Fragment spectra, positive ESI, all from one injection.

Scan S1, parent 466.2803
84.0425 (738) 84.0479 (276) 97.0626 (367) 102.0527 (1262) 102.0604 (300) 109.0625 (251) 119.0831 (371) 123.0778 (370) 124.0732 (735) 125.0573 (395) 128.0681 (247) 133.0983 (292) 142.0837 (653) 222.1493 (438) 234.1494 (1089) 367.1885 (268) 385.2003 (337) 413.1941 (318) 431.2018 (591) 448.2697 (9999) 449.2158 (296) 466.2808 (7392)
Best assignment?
Ion C25H40NO7+, likely [M+H]+ of C25H39NO7; structure open. A better scan would help confirm this. Confidence 0.72. Eluted at 7.9 min.
Peaks: 222.1493 C13H20NO2+; 234.1494 C14H20NO2+; 448.2697 C25H38NO6+ loss of H2O; 466.2808 C25H40NO7+ (precursor)

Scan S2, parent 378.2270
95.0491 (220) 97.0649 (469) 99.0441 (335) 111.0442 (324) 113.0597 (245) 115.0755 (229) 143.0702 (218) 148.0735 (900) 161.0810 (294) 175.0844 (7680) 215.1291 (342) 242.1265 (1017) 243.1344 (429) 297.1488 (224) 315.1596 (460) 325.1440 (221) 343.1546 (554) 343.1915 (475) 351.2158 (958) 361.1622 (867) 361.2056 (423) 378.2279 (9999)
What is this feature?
Losses from the precursor: HCN to 351.2158. Low-mass fragments fit 97.0649 C6H9O+. No confident formula. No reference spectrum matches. Eluted at 8.0 min.

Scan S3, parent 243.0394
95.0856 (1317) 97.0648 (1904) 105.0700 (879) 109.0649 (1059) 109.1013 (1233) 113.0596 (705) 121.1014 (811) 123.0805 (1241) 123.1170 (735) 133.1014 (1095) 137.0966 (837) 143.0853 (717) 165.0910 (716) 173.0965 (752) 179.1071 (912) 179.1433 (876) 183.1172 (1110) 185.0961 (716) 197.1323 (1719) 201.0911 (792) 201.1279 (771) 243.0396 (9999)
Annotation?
No confident formula. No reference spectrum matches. Eluted at 8.0 min.

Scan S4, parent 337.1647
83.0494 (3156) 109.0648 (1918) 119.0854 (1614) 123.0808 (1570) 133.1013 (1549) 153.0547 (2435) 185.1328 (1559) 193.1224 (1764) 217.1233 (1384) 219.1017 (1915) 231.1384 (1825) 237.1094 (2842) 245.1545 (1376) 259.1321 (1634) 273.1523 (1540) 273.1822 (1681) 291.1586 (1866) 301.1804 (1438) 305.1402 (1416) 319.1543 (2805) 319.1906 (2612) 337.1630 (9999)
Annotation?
Ion C18H25O6+, likely [M+H]+ of C18H24O6; structure open. Confidence 0.85. Eluted at 8.1 min.
Peaks: 83.0494 C5H7O+; 109.0648 C7H9O+; 119.0854 C9H11+; 133.1013 C10H13+; 153.0547 C8H9O3+; 185.1328 C14H17+; 193.1224 C12H17O2+; 217.1233 C14H17O2+; 219.1017 C13H15O3+; 231.1384 C15H19O2+; 245.1545 C16H21O2+ loss of C2H4O4; 291.1586 C17H23O4+ loss of CH2O2; 319.1543 C18H23O5+ loss of H2O; 337.1630 C18H25O6+ (precursor)

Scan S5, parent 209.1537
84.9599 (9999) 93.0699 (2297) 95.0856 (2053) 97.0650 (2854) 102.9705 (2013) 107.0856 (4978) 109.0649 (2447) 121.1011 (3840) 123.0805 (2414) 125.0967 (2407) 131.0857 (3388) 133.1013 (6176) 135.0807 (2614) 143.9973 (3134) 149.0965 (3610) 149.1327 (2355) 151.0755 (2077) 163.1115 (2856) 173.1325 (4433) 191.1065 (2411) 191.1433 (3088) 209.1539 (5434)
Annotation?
The ion is C13H21O2+. Confidence 1.00. Eluted at 8.2 min.
Peaks: 93.0699 C7H9+; 95.0856 C7H11+; 97.0650 C6H9O+; 107.0856 C8H11+; 109.0649 C7H9O+; 121.1011 C9H13+ loss of C4H8O2; 125.0967 C8H13O+ loss of C5H8O; 131.0857 C10H11+ loss of C3H10O2; 133.1013 C10H13+ loss of C3H8O2; 135.0807 C9H11O+ loss of C4H10O; 149.0965 C10H13O+ loss of C3H8O; 149.1327 C11H17+ loss of C2H4O2; 151.0755 C9H11O2+ loss of C4H10; 163.1115 C11H15O+ loss of C2H6O; 173.1325 C13H17+ loss of 2 H2O; 191.1433 C13H19O+ loss of H2O; 209.1539 C13H21O2+ (precursor)

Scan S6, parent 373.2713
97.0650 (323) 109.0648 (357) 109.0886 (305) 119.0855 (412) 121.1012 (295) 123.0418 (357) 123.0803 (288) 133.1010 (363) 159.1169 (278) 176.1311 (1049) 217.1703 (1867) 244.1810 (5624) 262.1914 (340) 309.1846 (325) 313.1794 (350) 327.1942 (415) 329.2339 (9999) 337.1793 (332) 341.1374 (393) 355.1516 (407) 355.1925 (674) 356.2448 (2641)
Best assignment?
Losses from the precursor: NH3 to 356.2448. No confident formula. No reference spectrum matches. Eluted at 8.2 min.

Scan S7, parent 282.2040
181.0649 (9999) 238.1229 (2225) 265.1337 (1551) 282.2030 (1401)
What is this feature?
The ion is C14H29NNaO3+. Another ion of the same compound would help confirm this. Some main peaks are unassigned, so the spectrum may be mixed. Eluted at 8.3 min.

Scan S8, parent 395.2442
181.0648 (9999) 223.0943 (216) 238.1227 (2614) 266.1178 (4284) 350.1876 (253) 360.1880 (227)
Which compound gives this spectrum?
Best ion formula, uncertain: C23H31N4O2+. Confidence 0.53. Eluted at 8.3 min.
Peaks: 181.0648 C13H9O+; 238.1227 C16H16NO+; 266.1178 C17H16NO2+

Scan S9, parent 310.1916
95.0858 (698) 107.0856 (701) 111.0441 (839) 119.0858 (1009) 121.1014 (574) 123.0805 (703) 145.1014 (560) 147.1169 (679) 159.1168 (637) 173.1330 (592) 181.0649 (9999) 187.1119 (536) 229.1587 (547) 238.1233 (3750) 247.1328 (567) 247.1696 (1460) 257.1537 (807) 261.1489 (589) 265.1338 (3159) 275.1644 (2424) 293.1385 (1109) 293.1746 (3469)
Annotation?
Best ion formula, uncertain: C19H24N3O+. Another ion of the same compound would help confirm this. Confidence 0.61. Eluted at 8.4 min.
Peaks: 95.0858 C7H11+; 107.0856 C8H11+; 119.0858 C9H11+; 121.1014 C9H13+; 145.1014 C11H13+; 147.1169 C11H15+; 159.1168 C12H15+; 173.1330 C13H17+; 181.0649 C13H9O+; 187.1119 C13H15O+; 229.1587 C16H21O+ loss of C3H3N3; 238.1233 C16H16NO+ loss of C3H8N2; 265.1338 C17H17N2O+ loss of C2H7N

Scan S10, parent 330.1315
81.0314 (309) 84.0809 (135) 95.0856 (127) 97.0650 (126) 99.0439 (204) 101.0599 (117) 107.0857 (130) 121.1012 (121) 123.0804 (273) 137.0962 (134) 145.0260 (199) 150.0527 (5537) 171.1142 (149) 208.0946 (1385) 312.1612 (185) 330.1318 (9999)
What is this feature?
Ion C16H21NNaO5+, likely [M+Na]+ of C16H21NO5; structure open. Class: Carboxylic acids and derivatives. Another ion of the same compound would help confirm this. Confidence 0.84. Eluted at 8.5 min.
Peaks: 81.0314 C3H6NaO+; 150.0527 C6H9NNaO2+; 208.0946 C9H15NNaO3+; 330.1318 C16H21NNaO5+ (precursor)

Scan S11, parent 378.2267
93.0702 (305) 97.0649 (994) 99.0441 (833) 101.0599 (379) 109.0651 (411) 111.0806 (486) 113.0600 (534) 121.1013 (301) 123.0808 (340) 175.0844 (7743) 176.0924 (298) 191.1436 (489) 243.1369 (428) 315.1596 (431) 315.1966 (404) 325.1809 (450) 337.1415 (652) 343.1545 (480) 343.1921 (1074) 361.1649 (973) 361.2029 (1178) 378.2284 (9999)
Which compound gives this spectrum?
Low-mass fragments fit 113.0600 C6H9O2+, 111.0806 C7H11O+, 109.0651 C7H9O+, 99.0441 C5H7O2+, 97.0649 C6H9O+. Candidate ion formulas, none certain: C21H32NO5+ 0.42. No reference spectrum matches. Eluted at 8.5 min.

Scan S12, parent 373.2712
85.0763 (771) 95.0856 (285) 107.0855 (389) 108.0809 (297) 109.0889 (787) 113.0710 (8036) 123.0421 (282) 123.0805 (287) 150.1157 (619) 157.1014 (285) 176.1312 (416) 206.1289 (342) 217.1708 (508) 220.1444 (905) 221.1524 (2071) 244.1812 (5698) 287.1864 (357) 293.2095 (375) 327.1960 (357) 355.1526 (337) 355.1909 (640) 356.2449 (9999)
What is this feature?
Losses from the precursor: NH3 to 356.2449. Candidate ion formulas, none certain: C20H33N6O+ 0.75. Top candidate: [M+H]+ of C20H32N6O. If C20H33N6O+: fragments: 356.2449 C20H30N5O+, 244.1812 C15H22N3+, 220.1444 C12H18N3O+, 217.1708 C14H21N2+, 113.0710 C5H9N2O+, 85.0763 C4H9N2+. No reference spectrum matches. Eluted at 8.6 min.

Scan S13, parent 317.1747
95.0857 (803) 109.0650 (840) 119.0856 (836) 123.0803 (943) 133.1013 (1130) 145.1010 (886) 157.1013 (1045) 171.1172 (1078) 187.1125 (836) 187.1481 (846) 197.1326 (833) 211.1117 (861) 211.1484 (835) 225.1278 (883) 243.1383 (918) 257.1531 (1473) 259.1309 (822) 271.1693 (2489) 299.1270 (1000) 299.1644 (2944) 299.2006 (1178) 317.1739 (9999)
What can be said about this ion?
Ion C19H25O4+, likely [M+H]+ of C19H24O4; structure open. Confidence 0.73. Eluted at 8.7 min.
Peaks: 95.0857 C7H11+; 109.0650 C7H9O+; 119.0856 C9H11+; 133.1013 C10H13+; 145.1010 C11H13+; 157.1013 C12H13+; 171.1172 C13H15+; 187.1125 C13H15O+; 187.1481 C14H19+; 197.1326 C15H17+; 211.1117 C15H15O+; 211.1484 C16H19+; 225.1278 C16H17O+ loss of C3H8O3; 243.1383 C16H19O2+ loss of C3H6O2; 257.1531 C17H21O2+ loss of C2H4O2; 271.1693 C18H23O2+ loss of CH2O2; 299.1644 C19H23O3+ loss of H2O; 317.1739 C19H25O4+ (precursor)

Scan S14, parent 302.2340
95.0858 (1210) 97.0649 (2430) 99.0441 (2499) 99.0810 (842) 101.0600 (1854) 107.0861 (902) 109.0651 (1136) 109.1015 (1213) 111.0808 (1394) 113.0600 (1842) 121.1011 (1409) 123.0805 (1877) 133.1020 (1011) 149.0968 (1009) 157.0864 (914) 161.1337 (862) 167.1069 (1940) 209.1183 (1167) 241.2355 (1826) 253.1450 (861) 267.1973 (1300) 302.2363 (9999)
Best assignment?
Losses from the precursor: H2O + NH3 to 267.1973. Low-mass fragments fit 157.0864 C8H13O3+, 113.0600 C6H9O2+, 111.0808 C7H11O+, 109.1015 C8H13+, 101.0600 C5H9O2+, 99.0810 C6H11O+, 99.0441 C5H7O2+, 97.0649 C6H9O+, 95.0858 C7H11+. No confident formula. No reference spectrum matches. Eluted at 8.7 min.

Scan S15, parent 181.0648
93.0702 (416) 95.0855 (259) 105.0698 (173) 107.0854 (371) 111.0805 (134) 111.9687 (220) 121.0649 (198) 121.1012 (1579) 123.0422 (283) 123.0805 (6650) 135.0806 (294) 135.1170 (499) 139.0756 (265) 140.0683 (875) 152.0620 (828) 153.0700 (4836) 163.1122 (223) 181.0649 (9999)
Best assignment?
Best ion formula, uncertain: C13H9O+. Eluted at 8.7 min.

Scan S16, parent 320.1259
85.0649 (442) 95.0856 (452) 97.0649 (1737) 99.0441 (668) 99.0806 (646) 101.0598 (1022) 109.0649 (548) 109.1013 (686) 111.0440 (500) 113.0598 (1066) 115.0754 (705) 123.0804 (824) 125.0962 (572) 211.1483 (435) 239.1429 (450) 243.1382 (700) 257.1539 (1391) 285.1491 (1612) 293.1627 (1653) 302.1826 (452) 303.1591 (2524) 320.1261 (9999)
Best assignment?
Low-mass fragments fit 125.0962 C8H13O+, 115.0754 C6H11O2+, 113.0598 C6H9O2+, 111.0440 C6H7O2+, 109.1013 C8H13+, 109.0649 C7H9O+, 101.0598 C5H9O2+, 99.0806 C6H11O+, 99.0441 C5H7O2+, 97.0649 C6H9O+, 95.0856 C7H11+, 85.0649 C5H9O+. No confident formula. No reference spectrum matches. Eluted at 8.8 min.

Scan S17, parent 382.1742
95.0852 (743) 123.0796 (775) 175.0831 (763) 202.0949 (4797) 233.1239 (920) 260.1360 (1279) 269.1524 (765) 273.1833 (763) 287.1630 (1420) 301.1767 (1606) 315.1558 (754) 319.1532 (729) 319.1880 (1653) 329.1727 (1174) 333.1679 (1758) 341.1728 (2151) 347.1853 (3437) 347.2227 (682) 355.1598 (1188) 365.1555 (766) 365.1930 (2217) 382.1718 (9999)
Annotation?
Low-mass fragments fit 95.0852 C7H11+. No confident formula. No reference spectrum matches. Eluted at 8.8 min.

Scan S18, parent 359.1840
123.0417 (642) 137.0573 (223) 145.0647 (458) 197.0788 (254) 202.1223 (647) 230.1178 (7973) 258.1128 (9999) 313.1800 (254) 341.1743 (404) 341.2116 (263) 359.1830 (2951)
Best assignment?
Best ion formula, uncertain: C19H28NaO5+. Another ion of the same compound would help confirm this. Some main peaks are unassigned, so the spectrum may be mixed. Eluted at 8.8 min.

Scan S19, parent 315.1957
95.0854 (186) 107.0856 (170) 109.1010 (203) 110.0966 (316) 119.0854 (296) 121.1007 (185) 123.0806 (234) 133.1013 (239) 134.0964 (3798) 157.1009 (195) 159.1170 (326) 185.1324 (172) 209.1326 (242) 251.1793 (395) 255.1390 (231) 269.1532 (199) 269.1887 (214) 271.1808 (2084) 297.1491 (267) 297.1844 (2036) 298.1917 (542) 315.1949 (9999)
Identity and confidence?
The ion is C20H27O3+. Eluted at 8.8 min.

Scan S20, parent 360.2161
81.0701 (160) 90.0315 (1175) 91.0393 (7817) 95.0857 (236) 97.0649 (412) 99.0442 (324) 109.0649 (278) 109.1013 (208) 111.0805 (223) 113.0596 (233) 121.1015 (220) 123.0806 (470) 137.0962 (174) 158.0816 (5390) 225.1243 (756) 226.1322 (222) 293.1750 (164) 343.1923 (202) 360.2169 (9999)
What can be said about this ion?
Best ion formula, uncertain: C21H30NO4+. Confidence 0.72. Eluted at 8.9 min.
Peaks: 91.0393 C3H7O3+; 97.0649 C6H9O+; 99.0442 C5H7O2+; 158.0816 C7H12NO3+; 360.2169 C21H30NO4+ (precursor)

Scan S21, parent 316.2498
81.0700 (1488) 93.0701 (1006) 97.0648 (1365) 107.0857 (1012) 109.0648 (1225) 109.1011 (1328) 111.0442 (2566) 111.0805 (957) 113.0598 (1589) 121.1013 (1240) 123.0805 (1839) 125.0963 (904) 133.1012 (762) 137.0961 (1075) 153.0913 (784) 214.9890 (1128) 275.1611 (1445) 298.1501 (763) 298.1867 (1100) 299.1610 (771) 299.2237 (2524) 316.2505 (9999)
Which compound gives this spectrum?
Losses from the precursor: NH3 to 299.2237. Low-mass fragments fit 125.0963 C8H13O+, 113.0598 C6H9O2+, 111.0805 C7H11O+, 111.0442 C6H7O2+, 109.1011 C8H13+, 109.0648 C7H9O+, 107.0857 C8H11+, 97.0648 C6H9O+, 93.0701 C7H9+, 81.0700 C6H9+. No confident formula. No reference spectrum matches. Eluted at 9.0 min.

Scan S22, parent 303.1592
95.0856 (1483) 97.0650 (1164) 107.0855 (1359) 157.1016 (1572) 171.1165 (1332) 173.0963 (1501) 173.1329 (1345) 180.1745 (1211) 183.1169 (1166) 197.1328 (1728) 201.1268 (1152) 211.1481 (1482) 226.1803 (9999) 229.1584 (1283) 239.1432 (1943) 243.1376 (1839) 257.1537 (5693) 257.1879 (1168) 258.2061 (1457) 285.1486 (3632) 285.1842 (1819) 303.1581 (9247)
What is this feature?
The ion is C18H23O4+. Confidence 1.00. Eluted at 9.1 min.
Peaks: 95.0856 C7H11+; 97.0650 C6H9O+; 107.0855 C8H11+; 157.1016 C12H13+; 171.1165 C13H15+; 173.0963 C12H13O+; 173.1329 C13H17+; 183.1169 C14H15+; 197.1328 C15H17+; 201.1268 C14H17O+; 211.1481 C16H19+ loss of C2H4O4; 229.1584 C16H21O+ loss of C2H2O3; 239.1432 C17H19O+ loss of CH2O2 + H2O; 243.1376 C16H19O2+ loss of C2H4O2; 257.1537 C17H21O2+ loss of CH2O2; 285.1486 C18H21O3+ loss of H2O; 303.1581 C18H23O4+ (precursor)

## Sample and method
Source given for the study: environmental samples
Mass spectrometer: Q Exactive
Material: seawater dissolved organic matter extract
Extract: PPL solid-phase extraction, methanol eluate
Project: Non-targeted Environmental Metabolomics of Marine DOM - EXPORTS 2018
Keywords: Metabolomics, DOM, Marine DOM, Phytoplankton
